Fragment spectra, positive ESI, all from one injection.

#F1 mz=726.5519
strong (>30%): 276.270 [C19H34N+] 510.466 528.476 [C35H62NO2+ (C6H14O7 lost)] 546.488 [C35H64NO3+ (C6H12O6 lost)] 708.539 [C41H74NO8+ (H2O lost)]
medium (5-30%): 252.233 [C16H30NO+] 348.292 [C22H38NO2+] 482.472 [C34H60N+] 530.497 [C35H64NO2+ (C6H12O7 lost)] 645.631 649.648 667.666 681.650
weak (<5%): 259.245 366.300 [C22H40NO3+] 381.391 498.461 663.644
Which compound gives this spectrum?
Likely formula C41H75NO9 ([M+H]+, ion C41H76NO9+). (p = 0.99). Elutes at 10.5 min.

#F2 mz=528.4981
strong (>30%): 510.492 [C32H64NO3+ (H2O lost)] 528.500 [precursor]
medium (5-30%): 89.059 264.272 266.284 [C18H36N+] 283.226 [C17H31O3+] 284.297 [C18H38NO+] 492.454 511.389
weak (<5%): 95.086 [C7H11+]
Identity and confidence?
Likely formula C32H65NO4 ([M+H]+, ion C32H66NO4+). (p = 0.83). Elutes at 10.5 min.

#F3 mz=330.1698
strong (>30%): 91.054 [C7H7+] 105.070 [C8H9+] 107.048 [C7H7O+] 121.064 [C8H9O+] 133.063 [C9H9O+ (C10H15NO3 lost)] 163.073
medium (5-30%): 77.038 [C6H5+] 79.054 [C6H7+] 103.055 [C8H7+] 115.054 [C9H7+] 117.067 119.049 [C8H7O+] 119.084 [C9H11+] 121.027 [C7H5O2+] 128.061 131.048 [C9H7O+ (C10H17NO3 lost)] 131.084 145.064 [C10H9O+ (C9H15NO3 lost)] 147.078 159.079 [C11H11O+ (C8H13NO3 lost)] 161.098 [C11H13O+ (C8H11NO3 lost)] 165.072 171.078 177.090 [C11H13O2+ (C8H11NO2 lost)] 189.088 209.094 [C15H13O+ (C4H11NO3 lost)] 236.080 330.173 [precursor]
What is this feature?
[M+NH4]+ of C19H20O4; a weak lead is c1cc(OCC2CO2)ccc1Cc1ccc(OCC2CO2)cc1 or something close to it. Likely class: Benzene and substituted derivatives. (p = 0.56). Elutes at 10.6 min.
Structure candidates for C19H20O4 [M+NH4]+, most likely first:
  c1cc(OCC2CO2)ccc1Cc1ccc(OCC2CO2)cc1 (30%)
  c1ccc(OCC2CO2)c(Cc2ccccc2OCC2CO2)c1 (12%)
  c1ccc(OCC2CO2)c(Cc2ccc(OCC3CO3)cc2)c1 (7%)
  not listed (51%)

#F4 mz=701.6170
strong (>30%): 384.326 [C26H42NO+] 401.353 [C26H45N2O+] 665.596 [C44H77N2O2+ (2 H2O lost)] 701.617 [precursor]
medium (5-30%): 355.299 [C25H39O+] 666.601 667.601 683.607 [C44H79N2O3+ (H2O lost)]
Annotation?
[M+H]+ of C44H80N2O4; a weak lead is CCCCCCC(O)CCCCCCCCCCC(=O)NCc1cccc(CNC(=O)CCCCCCCCCCC(O)CCCCCC)c1 or something close to it. (p = 0.55). Elutes at 10.6 min.
Structure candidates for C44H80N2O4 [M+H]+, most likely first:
  CCCCCCC(O)CCCCCCCCCCC(=O)NCc1cccc(CNC(=O)CCCCCCCCCCC(O)CCCCCC)c1 (55%)
  CCCCCCC(O)CCCCCCCCCCC(=O)NCc1ccc(CNC(=O)CCCCCCCCCCC(O)CCCCCC)cc1 (5%)
  not listed (40%)

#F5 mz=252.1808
strong (>30%): 45.037 73.029 [C3H5O2+ (C8H21NO3 lost)]
medium (5-30%): 57.073 89.060 [C4H9O2+ (C7H17NO3 lost)] 101.096 [C6H13O+ (C5H13NO4 lost)] 145.124 [C8H17O2+ (C3H9NO3 lost)] 151.093 207.157 207.173
weak (<5%): 55.056 [C4H7+ (C7H19NO5 lost)] 133.085 [C6H13O3+ (C5H13NO2 lost)]
Annotation?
[M+NH4]+ of C11H22O5; best candidate, uncertain: 2-[2-(2-butoxyethoxy)ethoxy]ethyl formate, CCCCOCCOCCOCCOC=O. (p = 0.60). Elutes at 10.6 min.
Structure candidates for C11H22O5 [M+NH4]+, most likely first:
  2-[2-(2-butoxyethoxy)ethoxy]ethyl formate, CCCCOCCOCCOCCOC=O (60%)
  not listed (40%)

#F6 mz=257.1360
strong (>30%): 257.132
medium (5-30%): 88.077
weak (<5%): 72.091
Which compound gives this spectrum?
The ion is C11H22NaO5+. Another ion of the same compound would help confirm this. Elutes at 10.6 min.

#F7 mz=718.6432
strong (>30%): 384.324 401.351 [C26H45N2O+] 665.593 [C44H77N2O2+ (2 H2O + NH3 lost)] 701.614 [C44H81N2O4+ (NH3 lost)]
medium (5-30%): 355.297 683.601
What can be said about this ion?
Likely formula C44H80N2O4 ([M+NH4]+, ion C44H84N3O4+). (p = 0.72). Elutes at 10.6 min.
Structure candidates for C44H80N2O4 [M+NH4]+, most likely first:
  CCCCCCC(O)CCCCCCCCCCC(=O)NCc1cccc(CNC(=O)CCCCCCCCCCC(O)CCCCCC)c1 (30%)
  CCCCCCC(O)CCCCCCCCCCC(=O)NCc1ccc(CNC(=O)CCCCCCCCCCC(O)CCCCCC)cc1 (8%)
  not listed (62%)

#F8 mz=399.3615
strong (>30%): 97.065 [C6H9O+] 109.065 [C7H9O+] 399.362 [precursor]
medium (5-30%): 81.071 [C6H9+] 95.086 [C7H11+] 123.081 [C8H11O+] 381.352 [C28H45+ (H2O lost)]
weak (<5%): 71.090 79.055 [C6H7+] 83.050 [C5H7O+] 83.087 91.055 [C7H7+] 93.069 [C7H9+] 97.105 105.072 107.088 109.101 [C8H13+] 121.102 [C9H13+] 123.117 [C9H15+] 149.132 [C11H17+] 159.117 [C12H15+] 161.132 [C12H17+] 163.150 173.133 [C13H17+] 187.149 [C14H19+] 227.180 [C17H23+ (C11H24O lost)] 241.197 [C18H25+ (C10H22O lost)] 313.297
Best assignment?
[M+H]+ of C28H46O; best candidate, uncertain: campest-4-en-3-one, CC(C)C(C)CCC(C)C1CCC2C3CCC4=CC(=O)CCC4(C)C3CCC12C. Likely class: Steroids and steroid derivatives. (p = 0.69). Elutes at 10.6 min.
Structure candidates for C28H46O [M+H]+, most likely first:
  campest-4-en-3-one, CC(C)C(C)CCC(C)C1CCC2C3CCC4=CC(=O)CCC4(C)C3CCC12C (69%)
  CCC(C)CCCC(C)C1CCC2C3CCC4=CC(=O)CCC4(C)C3CCC12C (3%)
  not listed (28%)

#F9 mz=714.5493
strong (>30%): 262.254 [C18H32N+] 516.476 [C34H62NO2+ (C6H14O7 lost)] 534.486 [C34H64NO3+ (C6H12O6 lost)] 696.542 [C40H74NO8+ (H2O lost)]
medium (5-30%): 250.252 [C17H32N+] 280.264 [C18H34NO+] 384.324 [C26H42NO+] 504.477 [C33H62NO2+] 518.493 [C34H64NO2+ (C6H12O7 lost)] 714.554 [precursor]
What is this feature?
Tentatively the lipid HexCer 34:2;O3 (C40H75NO9, [M+H]+). A better scan would help confirm this. (p = 0.52). Elutes at 10.6 min.

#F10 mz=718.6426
strong (>30%): 384.327 [C26H42NO+] 401.354 [C26H45N2O+] 665.593 [C44H77N2O2+ (2 H2O + NH3 lost)] 701.616 [C44H81N2O4+ (NH3 lost)]
medium (5-30%): 355.301 [C25H39O+] 683.607 [C44H79N2O3+ (H2O + NH3 lost)]
Annotation?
Likely formula C44H80N2O4 ([M+NH4]+, ion C44H84N3O4+). (p = 0.72). Elutes at 10.6 min.
Structure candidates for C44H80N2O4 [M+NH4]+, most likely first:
  CCCCCCC(O)CCCCCCCCCCC(=O)NCc1cccc(CNC(=O)CCCCCCCCCCC(O)CCCCCC)c1 (30%)
  CCCCCCC(O)CCCCCCCCCCC(=O)NCc1ccc(CNC(=O)CCCCCCCCCCC(O)CCCCCC)cc1 (8%)
  not listed (62%)

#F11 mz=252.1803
strong (>30%): 45.036 73.029 [C3H5O2+ (C8H21NO3 lost)] 89.059 [C4H9O2+ (C7H17NO3 lost)]
medium (5-30%): 57.071 [C4H9+ (C7H17NO5 lost)] 101.095 [C6H13O+ (C5H13NO4 lost)] 133.086 [C6H13O3+ (C5H13NO2 lost)] 151.093
weak (<5%): 101.059 [C5H9O2+ (C6H17NO3 lost)] 101.103
Best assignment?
[M+NH4]+ of C11H22O5; best candidate, uncertain: 2-[2-(2-butoxyethoxy)ethoxy]ethyl formate, CCCCOCCOCCOCCOC=O. Likely class: Carboxylic acids and derivatives. (p = 0.60). Elutes at 10.6 min.
Structure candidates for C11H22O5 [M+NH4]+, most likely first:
  2-[2-(2-butoxyethoxy)ethoxy]ethyl formate, CCCCOCCOCCOCCOC=O (60%)
  not listed (40%)

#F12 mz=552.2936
strong (>30%): 107.048 [C7H7O+] 133.064 [C9H9O+] 145.066 [C10H9O+] 147.081 [C10H11O+] 163.077 [C10H11O2+] 278.285 534.476 552.299 [precursor]
medium (5-30%): 105.070 [C8H9+] 119.050 [C8H7O+] 121.065 [C8H9O+] 159.081 [C11H11O+] 171.081 [C12H11O+] 177.097 189.092 [C12H13O2+] 203.110 223.134 [C13H19O3+] 237.105 249.093 [C17H13O2+] 250.253 [C17H32N+] 262.260 264.266 269.121 296.290 307.128 325.140 475.208 [C29H31O6+ (C3H11NO lost)] 516.467
Best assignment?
Likely formula C32H38O7 ([M+NH4]+, ion C32H42NO7+). (p = 0.71). Elutes at 10.6 min.

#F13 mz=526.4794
strong (>30%): 252.268 [C17H34N+] 264.268 [C18H34N+]
medium (5-30%): 95.092 268.261 [C17H34NO+] 490.456 508.456 508.490
weak (<5%): 83.049 [C5H7O+] 83.087 [C6H11+]
Annotation?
Tentative composition C32H64NO4+. (p = 0.74). Elutes at 10.6 min.

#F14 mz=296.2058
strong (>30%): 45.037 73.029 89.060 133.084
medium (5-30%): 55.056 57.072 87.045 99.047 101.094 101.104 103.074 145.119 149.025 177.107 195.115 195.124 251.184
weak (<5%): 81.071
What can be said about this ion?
Precursor loses CH3NO to 251.184. Small ions: 89.060 C4H9O2+, 87.045 C4H7O2+, 73.029 C3H5O2+. Elutes at 10.6 min.

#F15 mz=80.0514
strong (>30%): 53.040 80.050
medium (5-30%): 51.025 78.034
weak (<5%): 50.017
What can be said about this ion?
The ion is C5H6N+. Elutes at 10.6 min.

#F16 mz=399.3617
strong (>30%): 97.066 [C6H9O+] 109.066 [C7H9O+] 399.362 [precursor]
medium (5-30%): 81.072 95.087 [C7H11+] 123.081 [C8H11O+] 381.352 [C28H45+ (H2O lost)]
weak (<5%): 69.072 79.056 83.051 105.070 [C8H9+] 107.088 121.104 123.116 [C9H15+] 131.085 [C10H11+] 133.102 [C10H13+] 135.118 [C10H15+] 145.102 [C11H13+] 159.119 161.131 [C12H17+] 163.111 [C11H15O+] 227.183 241.198 255.213 [C19H27+ (C9H20O lost)] 273.221 [C19H29O+ (C9H18 lost)]
What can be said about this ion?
[M+H]+ of C28H46O; best candidate, uncertain: campest-4-en-3-one, CC(C)C(C)CCC(C)C1CCC2C3CCC4=CC(=O)CCC4(C)C3CCC12C. (p = 0.69). Elutes at 10.6 min.
Structure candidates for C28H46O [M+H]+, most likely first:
  campest-4-en-3-one, CC(C)C(C)CCC(C)C1CCC2C3CCC4=CC(=O)CCC4(C)C3CCC12C (69%)
  CCC(C)CCCC(C)C1CCC2C3CCC4=CC(=O)CCC4(C)C3CCC12C (3%)
  not listed (28%)

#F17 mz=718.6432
strong (>30%): 384.326 [C26H42NO+] 401.352 [C26H45N2O+] 665.595 [C44H77N2O2+ (2 H2O + NH3 lost)] 701.614 [C44H81N2O4+ (NH3 lost)]
medium (5-30%): 683.603 [C44H79N2O3+ (H2O + NH3 lost)]
weak (<5%): 355.298 666.601
Which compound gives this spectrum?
Likely formula C44H80N2O4 ([M+NH4]+, ion C44H84N3O4+). (p = 0.72). Elutes at 10.6 min.
Structure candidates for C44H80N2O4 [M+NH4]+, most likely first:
  CCCCCCC(O)CCCCCCCCCCC(=O)NCc1cccc(CNC(=O)CCCCCCCCCCC(O)CCCCCC)c1 (30%)
  CCCCCCC(O)CCCCCCCCCCC(=O)NCc1ccc(CNC(=O)CCCCCCCCCCC(O)CCCCCC)cc1 (8%)
  not listed (62%)

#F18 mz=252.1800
strong (>30%): 45.036 73.029 [C3H5O2+ (C8H21NO3 lost)]
medium (5-30%): 57.071 [C4H9+ (C7H17NO5 lost)] 89.061 117.054 [C5H9O3+ (C6H17NO2 lost)] 133.083 151.096 [C6H15O4+ (C5H11NO lost)] 207.158 [C10H23O4+ (CH3NO lost)]
weak (<5%): 55.055 [C4H7+ (C7H19NO5 lost)]
Identity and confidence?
[M+NH4]+ of C11H22O5; best candidate, uncertain: 2-[2-(2-butoxyethoxy)ethoxy]ethyl formate, CCCCOCCOCCOCCOC=O. (p = 0.60). Elutes at 10.6 min.
Structure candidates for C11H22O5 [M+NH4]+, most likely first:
  2-[2-(2-butoxyethoxy)ethoxy]ethyl formate, CCCCOCCOCCOCCOC=O (60%)
  not listed (40%)

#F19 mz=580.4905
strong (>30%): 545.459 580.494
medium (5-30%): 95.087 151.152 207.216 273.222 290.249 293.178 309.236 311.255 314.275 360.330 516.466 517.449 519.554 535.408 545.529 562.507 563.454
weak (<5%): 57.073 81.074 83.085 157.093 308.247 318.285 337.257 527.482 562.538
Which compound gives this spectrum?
The ion is C33H67NNaO5+. Another ion of the same compound would help confirm this. Elutes at 10.7 min.

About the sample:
Source given for the study: unidentified soil organisms
Instrument: TripleTOF 5600
Sample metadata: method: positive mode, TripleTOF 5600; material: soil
Title: Nitrogen deposition soil samples
Accession: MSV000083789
